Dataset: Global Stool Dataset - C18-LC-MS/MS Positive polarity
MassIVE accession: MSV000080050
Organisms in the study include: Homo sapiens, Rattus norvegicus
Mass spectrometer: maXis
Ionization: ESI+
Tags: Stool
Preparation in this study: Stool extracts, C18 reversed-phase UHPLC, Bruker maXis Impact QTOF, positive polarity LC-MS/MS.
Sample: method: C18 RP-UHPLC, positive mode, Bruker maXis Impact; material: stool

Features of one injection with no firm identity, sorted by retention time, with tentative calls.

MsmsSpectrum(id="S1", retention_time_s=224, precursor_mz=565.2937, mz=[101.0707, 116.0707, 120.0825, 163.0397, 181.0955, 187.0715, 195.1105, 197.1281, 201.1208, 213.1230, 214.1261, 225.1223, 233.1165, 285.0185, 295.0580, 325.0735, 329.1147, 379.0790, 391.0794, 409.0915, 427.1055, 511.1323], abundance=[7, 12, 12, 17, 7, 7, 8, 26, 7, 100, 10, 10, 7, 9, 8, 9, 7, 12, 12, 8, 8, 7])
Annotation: Fragments with one fitting formula: 116.0707 C5H10NO2+, 101.0707 C4H9N2O+. No confident formula. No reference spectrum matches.

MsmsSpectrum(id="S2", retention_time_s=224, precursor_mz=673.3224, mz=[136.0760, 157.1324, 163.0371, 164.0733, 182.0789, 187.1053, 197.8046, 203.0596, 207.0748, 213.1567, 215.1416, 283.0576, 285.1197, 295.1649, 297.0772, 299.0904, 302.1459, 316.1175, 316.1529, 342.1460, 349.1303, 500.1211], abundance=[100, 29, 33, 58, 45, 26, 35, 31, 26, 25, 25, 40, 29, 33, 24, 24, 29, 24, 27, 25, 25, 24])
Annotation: Fragments with one fitting formula: 136.0760 C8H10NO+. No confident formula. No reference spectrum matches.

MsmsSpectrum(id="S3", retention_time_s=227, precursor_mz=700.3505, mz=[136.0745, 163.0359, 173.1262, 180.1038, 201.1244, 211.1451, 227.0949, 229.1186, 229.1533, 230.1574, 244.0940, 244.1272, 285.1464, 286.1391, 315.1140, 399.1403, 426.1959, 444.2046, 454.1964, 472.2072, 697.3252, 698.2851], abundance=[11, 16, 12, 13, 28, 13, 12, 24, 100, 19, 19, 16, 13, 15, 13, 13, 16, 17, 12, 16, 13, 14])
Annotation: No confident formula. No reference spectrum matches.

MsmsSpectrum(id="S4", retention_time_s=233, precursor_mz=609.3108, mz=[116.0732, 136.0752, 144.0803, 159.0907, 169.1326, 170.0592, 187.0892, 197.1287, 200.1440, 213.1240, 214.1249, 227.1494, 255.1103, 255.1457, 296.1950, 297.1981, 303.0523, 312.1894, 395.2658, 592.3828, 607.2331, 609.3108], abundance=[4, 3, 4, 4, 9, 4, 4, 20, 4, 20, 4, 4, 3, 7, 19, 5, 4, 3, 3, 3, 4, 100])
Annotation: Best ion formula, uncertain: C26H50NaO14+. Another ion of the same compound would help confirm this.

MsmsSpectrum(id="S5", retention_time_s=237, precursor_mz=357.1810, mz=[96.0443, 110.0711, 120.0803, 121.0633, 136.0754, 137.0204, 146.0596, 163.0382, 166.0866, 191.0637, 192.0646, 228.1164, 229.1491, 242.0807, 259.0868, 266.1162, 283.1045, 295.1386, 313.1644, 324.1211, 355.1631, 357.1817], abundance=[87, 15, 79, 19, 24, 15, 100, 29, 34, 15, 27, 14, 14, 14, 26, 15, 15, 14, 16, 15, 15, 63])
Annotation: Precursor loses C3H9NO2 to 266.1162. Fragments: 146.0596 C9H8NO+, 96.0443 C5H6NO+. Best ion formula, uncertain: C20H25N2O4+. Estimated probability 0.57.

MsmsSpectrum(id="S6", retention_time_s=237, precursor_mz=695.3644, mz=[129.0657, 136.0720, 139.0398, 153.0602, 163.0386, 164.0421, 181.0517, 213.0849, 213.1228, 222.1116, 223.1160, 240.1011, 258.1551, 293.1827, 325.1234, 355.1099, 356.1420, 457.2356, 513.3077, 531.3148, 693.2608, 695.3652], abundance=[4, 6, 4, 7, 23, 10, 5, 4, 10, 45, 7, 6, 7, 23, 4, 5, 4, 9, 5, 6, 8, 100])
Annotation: Main product ions: 531.3148 C28H43N4O6+, 457.2356 C30H33O4+, 240.1011 C15H14NO2+, 222.1116 C12H16NO3+, 213.1228 C10H17N2O3+, 163.0386 C9H7O3+. Ion C37H51N4O9+, likely [M+H]+ of C37H50N4O9; structure open. Estimated probability 0.74.
Ranked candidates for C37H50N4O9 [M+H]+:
- 11% O=C(CCc1ccc(O)c(O)c1)NCCCNCCCCN(CCCNC(=O)CCc1ccc(O)c(O)c1)C(=O)CCc1ccc(O)c(O)c1 (in silico)
- 5% NCCCN(CCCCN(CCCNC(=O)CCc1ccc(O)c(O)c1)C(=O)CCc1ccc(O)c(O)c1)C(=O)CCc1ccc(O)c(O)c1
- 84% other

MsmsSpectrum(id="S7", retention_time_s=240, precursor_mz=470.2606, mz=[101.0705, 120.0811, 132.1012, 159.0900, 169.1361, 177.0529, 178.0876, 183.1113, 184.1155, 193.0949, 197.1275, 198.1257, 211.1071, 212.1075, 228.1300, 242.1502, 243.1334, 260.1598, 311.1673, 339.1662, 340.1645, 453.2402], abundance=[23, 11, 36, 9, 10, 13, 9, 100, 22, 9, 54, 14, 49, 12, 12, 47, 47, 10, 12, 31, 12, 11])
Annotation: Fragment formulas: 243.1334 C11H19N2O4+, 211.1071 C10H15N2O3+, 197.1275 C10H17N2O2+. Ion C21H36N5O7+, likely [M+H]+ of C21H35N5O7; structure open. Estimated probability 0.83.
Ranked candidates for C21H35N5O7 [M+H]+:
- 8% CC(C)CC(NC(=O)C(CCC(N)=O)NC(=O)C(NC(=O)C1CCC(=O)N1)C(C)C)C(=O)O (in silico)
- 7% CCC(C)C(NC(=O)C(CCC(N)=O)NC(=O)C(NC(=O)C1CCC(=O)N1)C(C)C)C(=O)O (in silico)
- 85% other

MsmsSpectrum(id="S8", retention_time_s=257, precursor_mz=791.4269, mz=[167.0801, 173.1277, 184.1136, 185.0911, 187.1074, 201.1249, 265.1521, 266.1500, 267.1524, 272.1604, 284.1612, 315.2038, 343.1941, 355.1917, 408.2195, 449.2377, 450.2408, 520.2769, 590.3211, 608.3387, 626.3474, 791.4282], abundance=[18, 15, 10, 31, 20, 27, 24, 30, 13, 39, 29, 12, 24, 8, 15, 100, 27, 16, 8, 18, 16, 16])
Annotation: Peaks explained: 266.1500 C13H20N3O3+, 265.1521 C10H17N8O+, 187.1074 C8H15N2O3+, 185.0911 C8H13N2O3+. [M+H]+ of C37H58N8O11; a weak lead is CC(NC(=O)C(NC(=O)C(N)C(C)O)C(C)C)C(=O)NC(C)C(=O)N1CCCC1C(=O)NC(CO)C(=O)NC(C(=O)NC(Cc1ccccc1)C(=O)O)C(C)C or something close to it. Likely class: Polypeptides. Estimated probability 0.52.
Ranked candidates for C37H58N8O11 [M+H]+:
- 39% CC(NC(=O)C(NC(=O)C(N)C(C)O)C(C)C)C(=O)NC(C)C(=O)N1CCCC1C(=O)NC(CO)C(=O)NC(C(=O)NC(Cc1ccccc1)C(=O)O)C(C)C
- 61% other

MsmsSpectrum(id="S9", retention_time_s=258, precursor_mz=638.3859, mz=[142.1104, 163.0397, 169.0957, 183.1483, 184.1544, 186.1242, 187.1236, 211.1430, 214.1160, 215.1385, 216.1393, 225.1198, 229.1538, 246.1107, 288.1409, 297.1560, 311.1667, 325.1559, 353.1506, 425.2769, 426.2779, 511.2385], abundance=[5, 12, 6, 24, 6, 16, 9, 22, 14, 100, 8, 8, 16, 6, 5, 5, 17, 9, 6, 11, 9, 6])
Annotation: Main product ions: 215.1385 C10H19N2O3+, 183.1483 C10H19N2O+. Ion C30H52N7O8+, likely [M+H]+ of C30H51N7O8; structure open. Likely class: Polypeptides. Estimated probability 0.85.

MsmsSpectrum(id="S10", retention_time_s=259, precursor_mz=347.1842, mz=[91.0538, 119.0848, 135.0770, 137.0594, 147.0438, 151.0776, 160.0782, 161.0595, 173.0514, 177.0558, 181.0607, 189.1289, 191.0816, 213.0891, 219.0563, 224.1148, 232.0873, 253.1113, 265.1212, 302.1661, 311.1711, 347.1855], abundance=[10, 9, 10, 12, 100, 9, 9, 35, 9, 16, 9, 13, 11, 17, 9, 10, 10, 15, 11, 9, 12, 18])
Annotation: Fragments: 213.0891 C14H13O2+, 161.0595 C10H9O2+, 147.0438 C9H7O2+. Ion C20H27O5+, likely [M+H]+ of C20H26O5; structure open. Estimated probability 0.74.

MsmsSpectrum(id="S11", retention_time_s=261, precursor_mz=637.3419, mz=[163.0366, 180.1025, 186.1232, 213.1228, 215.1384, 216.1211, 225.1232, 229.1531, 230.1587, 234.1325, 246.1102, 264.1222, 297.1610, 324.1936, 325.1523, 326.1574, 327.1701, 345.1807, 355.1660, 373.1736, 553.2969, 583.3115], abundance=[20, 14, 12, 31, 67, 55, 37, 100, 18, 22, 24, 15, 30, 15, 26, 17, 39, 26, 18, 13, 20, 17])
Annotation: Precursor loses 3 H2O to 583.3115. No confident formula. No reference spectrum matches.

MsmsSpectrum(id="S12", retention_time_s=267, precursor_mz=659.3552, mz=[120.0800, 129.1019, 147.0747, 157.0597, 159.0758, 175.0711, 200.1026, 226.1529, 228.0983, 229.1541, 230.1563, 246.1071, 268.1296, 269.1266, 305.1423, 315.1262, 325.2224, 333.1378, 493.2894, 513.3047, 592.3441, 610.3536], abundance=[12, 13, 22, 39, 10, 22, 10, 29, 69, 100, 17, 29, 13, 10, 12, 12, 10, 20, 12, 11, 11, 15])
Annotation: Fragments with one fitting formula: 159.0758 C6H11N2O3+, 157.0597 C6H9N2O3+, 120.0800 C8H10N+. No confident formula. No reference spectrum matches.

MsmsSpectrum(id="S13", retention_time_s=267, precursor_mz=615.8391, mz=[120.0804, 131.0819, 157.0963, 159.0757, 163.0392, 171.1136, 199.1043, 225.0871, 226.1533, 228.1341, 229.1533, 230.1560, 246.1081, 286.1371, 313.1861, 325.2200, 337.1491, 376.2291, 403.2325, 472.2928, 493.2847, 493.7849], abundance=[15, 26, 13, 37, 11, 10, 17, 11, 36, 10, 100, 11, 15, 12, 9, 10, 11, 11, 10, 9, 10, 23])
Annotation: Fragments with one fitting formula: 159.0757 C6H11N2O3+, 120.0804 C8H10N+. No confident formula. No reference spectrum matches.

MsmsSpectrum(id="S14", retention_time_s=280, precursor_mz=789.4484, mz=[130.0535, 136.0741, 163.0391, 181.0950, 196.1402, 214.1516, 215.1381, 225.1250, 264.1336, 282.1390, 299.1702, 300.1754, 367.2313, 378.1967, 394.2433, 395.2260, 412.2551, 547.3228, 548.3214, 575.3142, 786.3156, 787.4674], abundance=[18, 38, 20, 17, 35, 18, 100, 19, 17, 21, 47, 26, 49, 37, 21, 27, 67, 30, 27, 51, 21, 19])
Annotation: Ion C38H61N8O10+, likely [M+H]+ of C38H60N8O10; structure open. A better scan would help confirm this. Estimated probability 0.74.

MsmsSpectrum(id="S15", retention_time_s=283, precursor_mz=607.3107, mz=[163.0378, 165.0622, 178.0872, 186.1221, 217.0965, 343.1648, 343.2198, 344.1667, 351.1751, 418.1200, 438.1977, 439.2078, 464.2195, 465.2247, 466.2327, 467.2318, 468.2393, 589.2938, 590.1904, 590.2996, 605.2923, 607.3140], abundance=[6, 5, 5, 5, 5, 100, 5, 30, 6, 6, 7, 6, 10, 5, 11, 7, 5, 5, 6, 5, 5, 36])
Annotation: Peaks explained: 466.2327 C26H32N3O5+, 343.1648 C19H23N2O4+. Best ion formula, uncertain: C33H43N4O7+. Estimated probability 0.80.

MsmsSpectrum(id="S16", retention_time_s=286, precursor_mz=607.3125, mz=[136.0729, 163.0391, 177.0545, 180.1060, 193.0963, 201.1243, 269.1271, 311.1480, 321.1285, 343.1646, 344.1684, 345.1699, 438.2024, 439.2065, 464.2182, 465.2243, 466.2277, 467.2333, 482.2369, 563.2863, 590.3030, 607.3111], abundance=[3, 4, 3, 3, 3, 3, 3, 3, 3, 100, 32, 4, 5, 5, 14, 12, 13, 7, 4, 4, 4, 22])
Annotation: Main product ions: 465.2243 C28H33O6+, 438.2024 C24H28N3O5+, 343.1646 C19H23N2O4+. Ion C33H43N4O7+, likely [M+H]+ of C33H42N4O7; structure open. Estimated probability 0.82.

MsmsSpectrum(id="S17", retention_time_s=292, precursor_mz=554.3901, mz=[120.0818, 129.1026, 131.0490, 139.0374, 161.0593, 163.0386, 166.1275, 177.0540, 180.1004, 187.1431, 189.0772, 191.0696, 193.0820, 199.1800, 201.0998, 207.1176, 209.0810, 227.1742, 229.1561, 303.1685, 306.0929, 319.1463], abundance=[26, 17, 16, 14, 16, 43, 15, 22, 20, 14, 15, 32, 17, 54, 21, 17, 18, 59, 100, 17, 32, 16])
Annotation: Ion C28H52N5O6+, likely [M+H]+ of C28H51N5O6; structure open. A better scan would help confirm this. Estimated probability 0.90.

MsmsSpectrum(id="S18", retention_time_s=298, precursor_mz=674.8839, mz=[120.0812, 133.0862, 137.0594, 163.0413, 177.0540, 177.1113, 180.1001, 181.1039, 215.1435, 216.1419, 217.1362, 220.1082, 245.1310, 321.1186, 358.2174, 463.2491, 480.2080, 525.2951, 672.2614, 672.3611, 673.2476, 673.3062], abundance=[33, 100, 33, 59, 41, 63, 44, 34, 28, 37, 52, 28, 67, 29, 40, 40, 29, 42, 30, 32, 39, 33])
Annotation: Fragments with one fitting formula: 133.0862 C6H13O3+, 120.0812 C8H10N+. No confident formula. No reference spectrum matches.

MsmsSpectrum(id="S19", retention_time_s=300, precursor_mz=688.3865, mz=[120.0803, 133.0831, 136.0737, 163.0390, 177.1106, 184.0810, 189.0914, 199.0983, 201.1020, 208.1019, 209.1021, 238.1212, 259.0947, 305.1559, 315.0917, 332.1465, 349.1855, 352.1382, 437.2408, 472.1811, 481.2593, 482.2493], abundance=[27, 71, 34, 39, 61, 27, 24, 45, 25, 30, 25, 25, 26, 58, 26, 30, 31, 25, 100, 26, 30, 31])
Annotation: Fragments with one fitting formula: 120.0803 C8H10N+. No confident formula. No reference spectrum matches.

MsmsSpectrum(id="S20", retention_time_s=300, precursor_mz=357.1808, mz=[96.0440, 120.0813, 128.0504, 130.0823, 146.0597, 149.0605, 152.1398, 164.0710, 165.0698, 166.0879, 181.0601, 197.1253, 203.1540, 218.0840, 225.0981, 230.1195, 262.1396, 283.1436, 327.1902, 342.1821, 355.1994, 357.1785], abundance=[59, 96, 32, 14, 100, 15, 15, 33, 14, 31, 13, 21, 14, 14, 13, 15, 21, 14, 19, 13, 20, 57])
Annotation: Main product ions: 164.0710 C9H10NO2+, 146.0597 C9H8NO+, 120.0813 C8H10N+, 96.0440 C5H6NO+. Best ion formula, uncertain: C20H25N2O4+. Estimated probability 0.66.

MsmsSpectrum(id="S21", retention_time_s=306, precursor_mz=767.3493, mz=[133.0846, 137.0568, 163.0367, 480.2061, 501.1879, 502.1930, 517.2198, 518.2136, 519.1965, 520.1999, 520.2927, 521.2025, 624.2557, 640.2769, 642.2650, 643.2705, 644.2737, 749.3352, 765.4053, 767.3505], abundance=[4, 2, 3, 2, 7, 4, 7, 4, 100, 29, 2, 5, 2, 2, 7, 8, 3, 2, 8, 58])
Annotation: Best ion formula, uncertain: C40H47N8O8+. A better scan would help confirm this. Estimated probability 0.77.
Ranked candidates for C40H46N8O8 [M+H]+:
- 15% CC1(C)Cc2cc(NC(=O)c3cnn4c3OCC(CC3(C)Cc5cc(NC(=O)c6ccc(=O)[nH]n6)c(N6CCOCC6)cc5O3)C4)c(N3CCOCC3)cc2O1
- 85% other

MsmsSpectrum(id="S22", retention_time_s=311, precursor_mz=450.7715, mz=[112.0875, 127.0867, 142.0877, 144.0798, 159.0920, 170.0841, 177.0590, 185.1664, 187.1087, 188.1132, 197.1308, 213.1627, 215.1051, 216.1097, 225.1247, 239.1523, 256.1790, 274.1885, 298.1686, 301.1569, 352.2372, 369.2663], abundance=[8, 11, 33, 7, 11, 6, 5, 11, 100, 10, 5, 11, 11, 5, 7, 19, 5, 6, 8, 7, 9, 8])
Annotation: Fragments with one fitting formula: 144.0798 C10H10N+, 127.0867 C6H11N2O+. No confident formula. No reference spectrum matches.
